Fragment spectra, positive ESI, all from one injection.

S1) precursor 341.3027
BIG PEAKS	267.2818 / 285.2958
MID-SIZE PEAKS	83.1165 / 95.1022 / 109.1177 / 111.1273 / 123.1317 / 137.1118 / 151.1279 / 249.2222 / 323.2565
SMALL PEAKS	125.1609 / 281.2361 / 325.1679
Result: The ion is C21H41O3+. This scan alone may not settle the call. Much of the strong signal is not assigned to this ion. tR 63.7 min.

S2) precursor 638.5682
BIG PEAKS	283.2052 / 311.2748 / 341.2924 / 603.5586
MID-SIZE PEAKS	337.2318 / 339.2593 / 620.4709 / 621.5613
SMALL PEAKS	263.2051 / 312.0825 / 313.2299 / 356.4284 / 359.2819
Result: The ion is C39H76NO5+. This scan alone may not settle the call. tR 59.9 min.

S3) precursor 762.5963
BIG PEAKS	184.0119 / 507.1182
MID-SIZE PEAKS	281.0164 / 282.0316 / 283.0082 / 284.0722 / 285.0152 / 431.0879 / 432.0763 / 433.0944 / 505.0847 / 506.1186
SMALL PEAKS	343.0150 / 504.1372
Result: Best ion formula, uncertain: C42H85NO8P+. Much of the strong signal is not assigned to this ion. tR 61.6 min.

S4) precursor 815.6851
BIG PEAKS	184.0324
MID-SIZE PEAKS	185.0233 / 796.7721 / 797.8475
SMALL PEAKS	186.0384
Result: Best ion formula, uncertain: C47H94N2O6P+. What was isolated is the M+2 isotope of that ion. tR 60.6 min.

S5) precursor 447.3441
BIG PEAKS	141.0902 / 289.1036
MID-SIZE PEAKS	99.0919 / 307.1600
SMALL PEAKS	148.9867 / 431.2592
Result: By mass alone: 141.0902 C8H13O2+, 99.0919 C5H11N2+. No confident formula. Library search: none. tR 59.7 min.

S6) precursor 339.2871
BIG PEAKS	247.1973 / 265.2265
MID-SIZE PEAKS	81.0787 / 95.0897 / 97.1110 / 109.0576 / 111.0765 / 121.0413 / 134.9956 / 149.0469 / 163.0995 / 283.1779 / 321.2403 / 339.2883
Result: The ion is C21H39O3+. This scan alone may not settle the call. Much of the strong signal is not assigned to this ion. tR 61.7 min.

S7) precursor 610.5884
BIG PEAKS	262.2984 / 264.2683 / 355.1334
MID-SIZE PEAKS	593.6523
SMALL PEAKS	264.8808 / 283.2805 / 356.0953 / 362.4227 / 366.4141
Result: Best ion formula, uncertain: C42H76NO+. This ion alone may not settle the call. Much of the strong signal is not assigned to this ion. tR 59.9 min.

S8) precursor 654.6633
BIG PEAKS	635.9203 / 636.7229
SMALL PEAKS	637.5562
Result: Reads as inorganic or metal-containing ion. Confidence 0.65. tR 65.0 min.

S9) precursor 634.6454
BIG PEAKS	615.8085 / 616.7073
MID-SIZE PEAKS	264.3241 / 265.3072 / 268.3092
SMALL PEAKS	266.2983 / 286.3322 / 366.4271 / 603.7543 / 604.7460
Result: The ion is C42H84NO2+. This scan alone may not settle the call. Much of the strong signal is not assigned to this ion. tR 64.2 min.

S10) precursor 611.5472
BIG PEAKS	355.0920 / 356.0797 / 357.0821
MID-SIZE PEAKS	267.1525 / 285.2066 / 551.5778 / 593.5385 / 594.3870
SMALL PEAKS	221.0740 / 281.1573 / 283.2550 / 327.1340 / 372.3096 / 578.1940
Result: Reads as siloxane background ion. This scan alone may not settle the call. Confidence 0.93. tR 66.6 min.

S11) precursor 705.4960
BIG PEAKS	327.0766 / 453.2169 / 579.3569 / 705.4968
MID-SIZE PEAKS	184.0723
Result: Ranked ion formulas (unconfirmed): C45H70O4P+, score 0.15. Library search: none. tR 63.0 min.

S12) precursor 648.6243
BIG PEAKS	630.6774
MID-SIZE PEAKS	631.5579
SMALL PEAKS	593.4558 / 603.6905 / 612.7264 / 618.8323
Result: The ion is C42H82NO3+. This scan alone may not settle the call. tR 63.0 min.

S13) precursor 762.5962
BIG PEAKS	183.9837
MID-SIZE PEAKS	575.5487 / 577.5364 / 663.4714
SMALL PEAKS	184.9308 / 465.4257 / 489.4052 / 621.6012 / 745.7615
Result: C42H85NO8P+; most likely C42H85NO8P as [M]+. No structure assigned. Much of the strong signal is not assigned to this ion. tR 66.0 min.

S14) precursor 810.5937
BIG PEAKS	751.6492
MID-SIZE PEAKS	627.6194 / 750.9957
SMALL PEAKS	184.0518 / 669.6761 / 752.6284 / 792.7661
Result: Best ion formula, uncertain: C46H85NO8P+. Much of the strong signal is not assigned to this ion. tR 59.6 min.

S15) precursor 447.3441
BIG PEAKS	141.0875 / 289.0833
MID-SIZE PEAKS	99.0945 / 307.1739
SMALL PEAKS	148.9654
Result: Best ion formula, uncertain: C28H47O4+. Much of the strong signal is not assigned to this ion. tR 64.8 min.

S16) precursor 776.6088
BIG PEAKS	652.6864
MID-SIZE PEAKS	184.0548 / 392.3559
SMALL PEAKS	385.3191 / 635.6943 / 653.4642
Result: The ion is C43H87NO8P+. This scan alone may not settle the call. Much of the strong signal is not assigned to this ion. tR 61.2 min.

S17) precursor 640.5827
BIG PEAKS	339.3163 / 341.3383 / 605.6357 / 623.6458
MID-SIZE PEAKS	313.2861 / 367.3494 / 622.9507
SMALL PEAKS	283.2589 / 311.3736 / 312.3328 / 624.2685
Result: Best ion formula, uncertain: C39H78NO5+. Much of the strong signal is not assigned to this ion. tR 61.5 min.

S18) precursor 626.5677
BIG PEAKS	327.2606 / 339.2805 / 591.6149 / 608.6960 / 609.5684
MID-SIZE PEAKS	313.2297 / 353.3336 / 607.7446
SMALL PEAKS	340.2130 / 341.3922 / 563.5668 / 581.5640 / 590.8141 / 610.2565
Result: Best ion formula, uncertain: C38H76NO5+. Much of the strong signal is not assigned to this ion. tR 60.2 min.

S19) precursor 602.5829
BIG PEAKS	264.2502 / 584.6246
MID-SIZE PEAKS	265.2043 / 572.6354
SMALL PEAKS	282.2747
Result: The ion is C40H76NO2+. This scan alone may not settle the call. Much of the strong signal is not assigned to this ion. tR 59.2 min.

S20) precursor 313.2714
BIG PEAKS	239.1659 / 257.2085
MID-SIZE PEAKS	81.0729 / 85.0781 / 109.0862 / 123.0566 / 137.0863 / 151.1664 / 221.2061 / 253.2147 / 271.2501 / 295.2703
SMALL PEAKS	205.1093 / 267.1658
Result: Best ion formula, uncertain: C19H37O3+. Much of the strong signal is not assigned to this ion. tR 61.5 min.

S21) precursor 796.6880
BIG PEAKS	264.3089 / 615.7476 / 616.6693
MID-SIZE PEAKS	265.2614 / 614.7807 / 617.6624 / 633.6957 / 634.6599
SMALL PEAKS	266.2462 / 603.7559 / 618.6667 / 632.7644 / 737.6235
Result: Best ion formula, uncertain: C48H92NO7+. What was isolated is the M+2 isotope of that ion. tR 61.9 min.

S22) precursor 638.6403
BIG PEAKS	284.2935 [C18H38NO+] / 620.6311 [C41H82NO2+ loss of H2O]
MID-SIZE PEAKS	266.2830 [C18H36N+] / 354.3712 [C23H48NO+]
SMALL PEAKS	95.0852 / 283.2619 [C18H35O2+] / 302.3040 [C18H40NO2+] / 311.2929 [C20H39O2+] / 602.6208 [C41H80NO+ loss of 2 H2O]
Result: Probably Cer 41:0;O2, C41H83NO3, as [M+H]+. Confidence 0.82. tR 64.1 min.

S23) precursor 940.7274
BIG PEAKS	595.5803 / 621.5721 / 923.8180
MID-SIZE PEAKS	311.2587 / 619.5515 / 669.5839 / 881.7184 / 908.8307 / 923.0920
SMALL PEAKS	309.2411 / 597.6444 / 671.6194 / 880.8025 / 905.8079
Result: The ion is C61H98NO6+. This scan alone may not settle the call. tR 66.4 min.

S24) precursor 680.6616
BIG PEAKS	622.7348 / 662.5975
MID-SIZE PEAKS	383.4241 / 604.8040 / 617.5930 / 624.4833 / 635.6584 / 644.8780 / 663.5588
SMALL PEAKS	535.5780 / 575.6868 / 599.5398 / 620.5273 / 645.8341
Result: Reads as inorganic or metal-containing ion. Confidence 0.65. tR 62.3 min.

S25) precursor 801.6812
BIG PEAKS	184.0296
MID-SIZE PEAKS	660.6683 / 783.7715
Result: Tentatively the lipid PE-Cer 44:1;O2 (C46H93N2O6P, [M+H]+). This scan alone may not settle the call. Confidence 0.57. tR 62.9 min.

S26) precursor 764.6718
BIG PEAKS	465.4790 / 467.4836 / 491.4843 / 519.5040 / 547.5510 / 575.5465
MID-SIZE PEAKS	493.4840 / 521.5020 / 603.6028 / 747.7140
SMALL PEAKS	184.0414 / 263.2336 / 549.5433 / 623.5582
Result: Best ion formula, uncertain: C47H90NO6+. tR 66.5 min.

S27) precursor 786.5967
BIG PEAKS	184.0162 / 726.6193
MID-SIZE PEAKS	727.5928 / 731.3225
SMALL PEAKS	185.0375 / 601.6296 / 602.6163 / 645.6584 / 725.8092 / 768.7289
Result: Best ion formula, uncertain: C44H85NO8P+. tR 60.6 min.

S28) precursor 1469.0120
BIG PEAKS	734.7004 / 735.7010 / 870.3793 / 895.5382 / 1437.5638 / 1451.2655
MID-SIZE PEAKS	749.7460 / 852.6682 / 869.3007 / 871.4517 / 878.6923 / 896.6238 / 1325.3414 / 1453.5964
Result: Best ion formula, uncertain: C81H148NO17P2+. Much of the strong signal is not assigned to this ion. tR 64.9 min.

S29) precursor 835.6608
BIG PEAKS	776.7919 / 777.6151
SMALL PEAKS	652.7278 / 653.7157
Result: The ion is C47H93N2NaO6P+. This scan alone may not settle the call. Much of the strong signal is not assigned to this ion. tR 62.1 min.

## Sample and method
Organism: Mus musculus
Mass spectrometer: LTQ Orbitrap Velos Pro
Time: 7 days
Method: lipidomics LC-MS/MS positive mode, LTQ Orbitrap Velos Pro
Material: lung
Dataset: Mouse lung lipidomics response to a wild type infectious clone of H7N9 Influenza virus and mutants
Keywords: omics, lipidomics, H7N9
MassIVE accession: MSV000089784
